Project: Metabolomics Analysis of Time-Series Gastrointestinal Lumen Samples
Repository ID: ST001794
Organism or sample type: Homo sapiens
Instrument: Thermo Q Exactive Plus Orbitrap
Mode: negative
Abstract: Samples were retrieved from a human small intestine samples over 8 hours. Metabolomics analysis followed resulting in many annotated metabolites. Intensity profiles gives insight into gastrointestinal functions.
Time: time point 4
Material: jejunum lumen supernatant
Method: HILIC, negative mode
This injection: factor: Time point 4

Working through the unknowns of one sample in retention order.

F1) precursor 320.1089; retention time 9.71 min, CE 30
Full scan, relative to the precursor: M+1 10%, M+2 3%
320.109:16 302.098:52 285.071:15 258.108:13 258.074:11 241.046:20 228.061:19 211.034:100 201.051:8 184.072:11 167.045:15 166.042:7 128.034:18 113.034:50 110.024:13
Tentatively Asp-Ser-Thr, CC(O)C(NC(=O)C(CO)NC(=O)C(N)CC(=O)O)C(=O)O or a related isomer (C11H19N3O8, [M-H]-). Likely class: Polypeptides. Confidence 0.51.
Peaks: 110.024 = C5H4NO2-; 113.034 = C4H5N2O2-; 128.034 = C5H6NO3-; 167.045 = C7H7N2O3-; 184.072 = C7H10N3O3-; 201.051 = C7H9N2O5-; 211.034 = C8H7N2O5-; 228.061 = C8H10N3O5-; 241.046 = C9H9N2O6-; 258.108 = C10H16N3O5-; 285.071 = C11H13N2O7-; 302.098 = C11H16N3O7-; 320.109 = C11H18N3O8- precursor
Candidates for C11H19N3O8 [M-H]-, with the chance of each: Asp-Thr-Ser, CC(O)C(NC(=O)C(N)CC(=O)O)C(=O)NC(CO)C(=O)O: 0.17; Asp-Ser-Thr, CC(O)C(NC(=O)C(CO)NC(=O)C(N)CC(=O)O)C(=O)O: 0.11; none of these: 0.72

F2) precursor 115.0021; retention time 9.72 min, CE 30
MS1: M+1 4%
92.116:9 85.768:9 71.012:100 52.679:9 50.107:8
Likely formula C4H4O4 ([M-H]-, ion C4H3O4-). A better scan would help confirm this. Confidence 0.84.
Peaks: 71.012 = C3H3O2-
Candidates for C4H4O4 [M-H]-, with the chance of each: Fumaric acid, O=C(O)C=CC(=O)O: 0.33; 2-oxooxetane-3-carboxylic acid, O=C(O)C1COC1=O: 0.05; 3-hydroxy-4-oxobut-2-enoic acid, O=CC(O)=CC(=O)O: 0.03; none of these: 0.59

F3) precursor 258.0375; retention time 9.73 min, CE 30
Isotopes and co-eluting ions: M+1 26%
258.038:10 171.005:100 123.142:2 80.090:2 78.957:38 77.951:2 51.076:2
No confident match or formula.

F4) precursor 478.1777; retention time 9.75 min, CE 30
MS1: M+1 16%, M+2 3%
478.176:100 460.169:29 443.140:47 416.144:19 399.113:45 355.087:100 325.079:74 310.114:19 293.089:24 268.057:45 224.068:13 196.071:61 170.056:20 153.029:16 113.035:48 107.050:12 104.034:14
Mass differences fit H2O + NH3 to 443.140. Small ions: 104.034 C3H6NO3-. Candidate ion formulas, none certain: C22H28N3O9- (score 0.10, explains 100%).

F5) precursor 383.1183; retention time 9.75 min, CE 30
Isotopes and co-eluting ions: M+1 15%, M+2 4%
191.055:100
The ion is C14H23O12-. A better scan would help confirm this. Confidence 0.95.
Peaks: 191.055 = C7H11O6-

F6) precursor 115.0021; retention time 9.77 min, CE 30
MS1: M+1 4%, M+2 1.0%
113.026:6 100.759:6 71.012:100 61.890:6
Likely formula C4H4O4 ([M-H]-, ion C4H3O4-). A better scan would help confirm this. Confidence 0.84.
Peaks: 71.012 = C3H3O2-
Candidates for C4H4O4 [M-H]-, with the chance of each: Fumaric acid, O=C(O)C=CC(=O)O: 0.33; 2-oxooxetane-3-carboxylic acid, O=C(O)C1COC1=O: 0.05; 3-hydroxy-4-oxobut-2-enoic acid, O=CC(O)=CC(=O)O: 0.03; none of these: 0.59

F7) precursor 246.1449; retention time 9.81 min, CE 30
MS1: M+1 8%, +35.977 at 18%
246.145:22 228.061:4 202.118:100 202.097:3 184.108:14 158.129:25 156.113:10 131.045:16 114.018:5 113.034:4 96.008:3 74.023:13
Likely Lysyl threonine, CC(O)C(NC(=O)C(N)CCCCN)C(=O)O or a close isomer (C10H21N3O4, [M-H]-). Likely class: Carboxylic acids and derivatives. Confidence 0.71.
Peaks: 74.023 = C2H4NO2-; 113.034 = C4H5N2O2-; 114.018 = C4H4NO3-; 131.045 = C4H7N2O3-; 156.113 = C7H14N3O-; 158.129 = C7H16N3O-; 184.108 = C8H14N3O2-; 202.118 = C8H16N3O3-; 246.145 = C10H20N3O4- precursor
Candidates for C10H21N3O4 [M-H]-, with the chance of each: Lysyl threonine, CC(O)C(NC(=O)C(N)CCCCN)C(=O)O: 0.71; none of these: 0.29

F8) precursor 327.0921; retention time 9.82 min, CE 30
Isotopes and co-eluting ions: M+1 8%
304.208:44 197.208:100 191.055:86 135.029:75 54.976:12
Ion formula probably C11H19O11-. Confidence 0.51.
Peaks: 135.029 = C4H7O5-; 191.055 = C7H11O6-

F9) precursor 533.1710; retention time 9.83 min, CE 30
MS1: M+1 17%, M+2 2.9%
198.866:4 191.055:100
Ion formula probably C19H33O17-. Confidence 0.64.
Peaks: 191.055 = C7H11O6-

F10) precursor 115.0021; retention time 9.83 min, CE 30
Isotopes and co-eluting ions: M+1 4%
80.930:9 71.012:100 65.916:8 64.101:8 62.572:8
Likely formula C4H4O4 ([M-H]-, ion C4H3O4-). A better scan would help confirm this. Confidence 0.76.
Peaks: 71.012 = C3H3O2-
Candidates for C4H4O4 [M-H]-, with the chance of each: Fumaric acid, O=C(O)C=CC(=O)O: 0.33; 3-hydroxy-4-oxobut-2-enoic acid, O=CC(O)=CC(=O)O: 0.03; none of these: 0.64

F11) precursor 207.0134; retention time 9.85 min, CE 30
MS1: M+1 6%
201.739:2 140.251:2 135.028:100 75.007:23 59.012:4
Likely formula C6H8O8 ([M-H]-, ion C6H7O8-). Confidence 0.99.
Peaks: 75.007 = C2H3O3-; 135.028 = C4H7O5-
Candidates for C6H8O8 [M-H]-, with the chance of each: 3,4-dihydroxy-2-oxalooxybutanoic acid, O=C(O)C(=O)OC(C(=O)O)C(O)CO: 0.39; none of these: 0.61

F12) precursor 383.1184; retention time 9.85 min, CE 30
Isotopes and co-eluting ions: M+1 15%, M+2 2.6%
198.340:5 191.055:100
Ion formula probably C14H23O12-. A better scan would help confirm this. Confidence 0.85.
Peaks: 191.055 = C7H11O6-

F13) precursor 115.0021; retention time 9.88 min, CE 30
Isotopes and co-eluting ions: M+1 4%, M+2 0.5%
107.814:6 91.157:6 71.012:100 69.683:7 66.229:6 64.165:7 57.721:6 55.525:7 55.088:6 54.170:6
Likely formula C4H4O4 ([M-H]-, ion C4H3O4-). A better scan would help confirm this. Confidence 0.76.
Peaks: 71.012 = C3H3O2-
Candidates for C4H4O4 [M-H]-, with the chance of each: Fumaric acid, O=C(O)C=CC(=O)O: 0.33; 3-hydroxy-4-oxobut-2-enoic acid, O=CC(O)=CC(=O)O: 0.03; none of these: 0.64

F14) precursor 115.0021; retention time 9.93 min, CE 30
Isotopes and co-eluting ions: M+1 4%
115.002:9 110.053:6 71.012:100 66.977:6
Likely formula C4H4O4 ([M-H]-, ion C4H3O4-). A better scan would help confirm this. Confidence 0.76.
Peaks: 71.012 = C3H3O2-; 115.002 = C4H3O4- precursor
Candidates for C4H4O4 [M-H]-, with the chance of each: Fumaric acid, O=C(O)C=CC(=O)O: 0.33; 3-hydroxy-4-oxobut-2-enoic acid, O=CC(O)=CC(=O)O: 0.03; none of these: 0.64

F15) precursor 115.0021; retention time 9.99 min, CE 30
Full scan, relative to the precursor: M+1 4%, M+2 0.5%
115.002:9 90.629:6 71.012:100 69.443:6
[M-H-H2O]- of C4H6O5; best candidate, uncertain: Malic acid, O=C(O)CC(O)C(=O)O. Another ion of the same compound would help confirm this. Confidence 0.64.
Peaks: 71.012 = C3H3O2-; 115.002 = C4H3O4- precursor

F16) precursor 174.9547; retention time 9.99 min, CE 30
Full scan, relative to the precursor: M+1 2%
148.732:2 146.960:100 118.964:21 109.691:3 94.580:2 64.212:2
Likely calcium adduct ion: CaC3H3O6-. Confidence 0.89.
